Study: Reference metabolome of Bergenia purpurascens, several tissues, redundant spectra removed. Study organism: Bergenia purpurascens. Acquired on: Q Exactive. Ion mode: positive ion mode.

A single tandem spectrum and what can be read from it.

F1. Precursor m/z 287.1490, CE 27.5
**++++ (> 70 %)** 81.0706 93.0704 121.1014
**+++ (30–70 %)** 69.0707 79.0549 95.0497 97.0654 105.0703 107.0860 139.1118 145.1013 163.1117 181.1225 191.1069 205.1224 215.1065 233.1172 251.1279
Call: Likely formula C14H22O6 ([M+H]+, ion C14H23O6+).
Peak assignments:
  251.1279: C14H19O4+ (loss of 2 H2O)
  233.1172: C14H17O3+ (loss of 3 H2O)
  215.1065: C14H15O2+ (loss of H8O4)
  205.1224: C13H17O2+ (loss of CH6O4)
  191.1069: C12H15O2+ (loss of C2H8O4)
  181.1225: C11H17O2+ (loss of C3H6O4)
  163.1117: C11H15O+ (loss of C3H8O5)
  145.1013: C11H13+ (loss of C3H10O6)
  139.1118: C9H15O+ (loss of C5H8O5)
  121.1014: C9H13+ (loss of C5H10O6)
  107.0860: C8H11+ (loss of C6H12O6)
  105.0703: C8H9+ (loss of C6H14O6)
  97.0654: C6H9O+ (loss of C8H14O5)
  95.0497: C6H7O+ (loss of C8H16O5)
  93.0704: C7H9+ (loss of C7H14O6)
  81.0706: C6H9+
  79.0549: C6H7+
  69.0707: C5H9+
